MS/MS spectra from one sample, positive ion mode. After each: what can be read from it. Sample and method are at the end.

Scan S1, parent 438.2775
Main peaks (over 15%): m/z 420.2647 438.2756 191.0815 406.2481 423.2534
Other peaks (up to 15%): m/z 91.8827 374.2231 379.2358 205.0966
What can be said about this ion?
Candidate ion formulas, none certain: C26H36N3O3+ (66% of fragment height). Eluted at 4384 s.

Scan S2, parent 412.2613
Main peaks (over 15%): m/z 135.0553 [C7H7N2O+] 163.0501 [C8H7N2O2+] 109.0764 [C6H9N2+] 232.2055 [C16H26N+] 276.1949 [C17H26NO2+] 394.2480 [C24H32N3O2+ loss of H2O] 92.0499 [C6H6N+] 248.2009 [C16H26NO+] 260.2012 [C17H26NO+] 161.0708 [C9H9N2O+] 250.2151 303.2071 [C18H27N2O2+] 68.0504 [C4H6N+] 302.2115 [C19H28NO2+] 179.0812 [C9H11N2O2+]
Other peaks (up to 15%): m/z 234.1848 [C15H24NO+] 165.0657 [C8H9N2O2+] 349.2257 304.1906 [C18H26NO3+] 376.2374 [C24H30N3O+ loss of 2 H2O] 258.1863 [C17H24NO+] 366.2540 [C23H32N3O+ loss of CH2O2] 147.0556 [C8H7N2O+] 387.3243 195.9305 109.8413 397.2685 133.9519
Which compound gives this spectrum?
Tentative composition C24H34N3O3+. Eluted at 4403 s.

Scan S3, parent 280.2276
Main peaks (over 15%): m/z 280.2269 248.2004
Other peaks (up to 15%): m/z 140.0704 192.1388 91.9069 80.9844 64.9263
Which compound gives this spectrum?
Precursor loses CH4O to 248.2004. Candidate ion formulas, none certain: C17H30NO2+ (68% of fragment height). The first would be C17H29NO2 as [M+H]+. If C17H30NO2+: assigned ions: 248.2004 C16H26NO+, 192.1388 C12H18NO+, 140.0704 C7H10NO2+. Eluted at 4420 s.

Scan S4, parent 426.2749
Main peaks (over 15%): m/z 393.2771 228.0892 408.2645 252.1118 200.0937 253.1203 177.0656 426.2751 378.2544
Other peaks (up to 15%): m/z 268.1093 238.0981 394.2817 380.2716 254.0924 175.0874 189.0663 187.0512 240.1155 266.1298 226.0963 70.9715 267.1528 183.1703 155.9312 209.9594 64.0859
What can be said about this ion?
Precursor loses H2O to 408.2645. Candidate ion formulas, none certain: C25H36N3O3+ (77% of fragment height). The first would be C25H35N3O3 as [M+H]+. If C25H36N3O3+: main product ions: 408.2645 C25H34N3O2+, 380.2716 C24H34N3O+, 378.2544 C24H32N3O+, 268.1093 C15H14N3O2+, 266.1298 C16H16N3O+, 254.0924 C14H12N3O2+, 238.0981 C14H12N3O+, 189.0663 C10H9N2O2+, 187.0512 C10H7N2O2+, 177.0656 C9H9N2O2+, 175.0874 C10H11N2O+. Eluted at 4423 s.

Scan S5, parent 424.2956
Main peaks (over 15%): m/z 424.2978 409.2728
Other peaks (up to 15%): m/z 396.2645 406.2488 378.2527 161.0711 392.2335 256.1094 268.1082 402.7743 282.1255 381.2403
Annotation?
Precursor loses C2H4 to 396.2645, C2H6O to 378.2527. Candidate ion formulas, none certain: C26H38N3O2+ (61% of fragment height). Eluted at 4446 s.

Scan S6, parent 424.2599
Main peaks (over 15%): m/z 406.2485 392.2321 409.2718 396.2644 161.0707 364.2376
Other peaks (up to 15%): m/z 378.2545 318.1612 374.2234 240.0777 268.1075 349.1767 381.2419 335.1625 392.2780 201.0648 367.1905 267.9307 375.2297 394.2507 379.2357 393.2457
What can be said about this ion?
Precursor loses H2O to 406.2485, CO to 396.2644, C2H4O2 to 364.2376. Eluted at 4452 s.

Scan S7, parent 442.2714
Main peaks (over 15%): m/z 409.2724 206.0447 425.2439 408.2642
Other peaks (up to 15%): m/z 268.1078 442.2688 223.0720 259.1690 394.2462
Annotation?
Precursor loses NH3 to 425.2439. Candidate ion formulas, none certain: C25H36N3O4+ (83% of fragment height). The first would be C25H35N3O4 as [M+H]+. If C25H36N3O4+: peaks explained: 425.2439 C25H33N2O4+, 268.1078 C15H14N3O2+, 259.1690 C17H23O2+, 223.0720 C10H11N2O4+, 206.0447 C10H8NO4+. Eluted at 4486 s.

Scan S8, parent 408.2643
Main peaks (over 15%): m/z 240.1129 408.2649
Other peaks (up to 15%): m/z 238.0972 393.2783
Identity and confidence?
Candidate ion formulas, none certain: C25H34N3O2+ (81% of fragment height). The first would be C25H33N3O2 as [M+H]+. If C25H34N3O2+: peaks explained: 240.1129 C14H14N3O+, 238.0972 C14H12N3O+. Eluted at 4487 s.

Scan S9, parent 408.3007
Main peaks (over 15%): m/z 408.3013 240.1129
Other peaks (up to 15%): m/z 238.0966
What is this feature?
Candidate ion formulas, none certain: C26H38N3O+ (65% of fragment height). Eluted at 4489 s.

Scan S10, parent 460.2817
Main peaks (over 15%): m/z 400.2592 [C23H34N3O3+ loss of C2H4O2] 278.2115 [C17H28NO2+] 259.1693 [C17H23O2+] 138.0549 [C7H8NO2+] 340.2384 [C21H30N3O+] 354.2530 [C22H32N3O+]
Other peaks (up to 15%): m/z 356.2694 [C22H34N3O+] 339.2433 [C22H31N2O+] 183.0762 [C8H11N2O3+] 382.2500 [C23H32N3O2+ loss of C2H6O3] 296.2237 [C17H30NO3+] 400.2065 106.0295 [C6H4NO+] 93.0453 [C5H5N2+] 165.0650 460.2821 [precursor] 91.8831 234.2209 [C16H28N+] 151.0503 [C7H7N2O2+] 337.2284 [C22H29N2O+]
Identity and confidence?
Tentative composition C25H38N3O5+. Eluted at 4503 s.

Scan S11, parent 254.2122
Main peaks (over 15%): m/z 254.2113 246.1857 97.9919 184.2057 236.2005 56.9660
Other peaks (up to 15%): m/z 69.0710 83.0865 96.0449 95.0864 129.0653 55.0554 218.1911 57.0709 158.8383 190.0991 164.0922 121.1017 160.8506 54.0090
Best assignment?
Tentative composition C15H28NO2+. Eluted at 4507 s.

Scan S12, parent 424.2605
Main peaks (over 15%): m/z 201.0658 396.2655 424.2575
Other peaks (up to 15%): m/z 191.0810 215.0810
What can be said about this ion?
Precursor loses CO to 396.2655. Candidate ion formulas, none certain: C25H34N3O3+ (75% of fragment height). The first would be C25H33N3O3 as [M+H]+. If C25H34N3O3+: main product ions: 396.2655 C24H34N3O2+, 215.0810 C12H11N2O2+, 201.0658 C11H9N2O2+, 191.0810 C10H11N2O2+. Eluted at 4507 s.

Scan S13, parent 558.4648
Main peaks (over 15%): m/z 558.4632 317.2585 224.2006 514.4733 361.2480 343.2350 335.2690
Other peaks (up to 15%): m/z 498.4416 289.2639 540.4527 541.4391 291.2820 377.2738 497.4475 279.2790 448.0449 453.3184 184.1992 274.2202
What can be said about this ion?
Precursor loses CO2 to 514.4733. Candidate ion formulas, none certain: C34H60N3O3+ (75% of fragment height); C32H65NO4P+ (50% of fragment height). The first would be C34H59N3O3 as [M+H]+. If C34H60N3O3+: peaks explained: 541.4391 C34H57N2O3+, 540.4527 C34H58N3O2+, 514.4733 C33H60N3O+, 498.4416 C32H56N3O+, 497.4475 C33H57N2O+, 361.2480 C21H33N2O3+, 335.2690 C20H35N2O2+, 317.2585 C20H33N2O+, 289.2639 C19H33N2+, 279.2790 C18H35N2+, 224.2006 C14H26NO+. Eluted at 4517 s.

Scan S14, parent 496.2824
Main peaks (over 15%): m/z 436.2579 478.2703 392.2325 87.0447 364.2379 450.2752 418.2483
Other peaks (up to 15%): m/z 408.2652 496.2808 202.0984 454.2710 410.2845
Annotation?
Precursor loses H2O to 478.2703. Eluted at 4524 s.

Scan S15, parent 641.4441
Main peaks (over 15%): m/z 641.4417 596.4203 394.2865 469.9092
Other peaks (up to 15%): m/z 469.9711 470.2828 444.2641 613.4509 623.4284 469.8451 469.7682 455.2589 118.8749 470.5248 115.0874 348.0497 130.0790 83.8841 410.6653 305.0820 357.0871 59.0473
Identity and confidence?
Precursor loses CO to 613.4509. Eluted at 4542 s.

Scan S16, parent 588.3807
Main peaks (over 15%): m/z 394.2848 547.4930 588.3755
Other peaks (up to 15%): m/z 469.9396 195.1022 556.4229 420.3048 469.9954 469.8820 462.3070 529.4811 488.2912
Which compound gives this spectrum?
Candidate ion formulas, none certain: C27H60NO8P2+ (43% of fragment height). Eluted at 4546 s.

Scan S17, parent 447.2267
Main peaks (over 15%): m/z 447.2265 [precursor]
Other peaks (up to 15%): m/z 339.1799 [C19H26NNaO3+•] 443.4823 119.1061 [C6H15O2+] 89.0593 206.1615
Which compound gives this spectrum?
Tentative composition C25H32N2NaO4+. Eluted at 4550 s.

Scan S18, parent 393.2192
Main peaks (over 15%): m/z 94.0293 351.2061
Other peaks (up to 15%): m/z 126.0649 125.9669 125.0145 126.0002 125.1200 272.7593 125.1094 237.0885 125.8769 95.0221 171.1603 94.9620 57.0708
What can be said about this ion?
Unknown. Eluted at 4555 s.

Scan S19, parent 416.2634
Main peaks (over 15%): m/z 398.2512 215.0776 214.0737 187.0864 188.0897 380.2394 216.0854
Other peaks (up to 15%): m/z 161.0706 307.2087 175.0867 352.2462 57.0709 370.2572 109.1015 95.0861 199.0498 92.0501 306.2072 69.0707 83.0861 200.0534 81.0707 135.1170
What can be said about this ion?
Not annotated. Eluted at 4595 s.

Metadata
Species: Streptomyces coelicolor
Mass spectrometer: Diones UltiMate 3000
Study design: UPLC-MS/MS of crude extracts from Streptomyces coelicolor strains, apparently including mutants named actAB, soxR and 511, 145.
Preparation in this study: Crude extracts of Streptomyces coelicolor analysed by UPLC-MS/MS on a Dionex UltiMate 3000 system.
Data set: Streptomyces data August 2019
Keywords: Streptomyces
Accession: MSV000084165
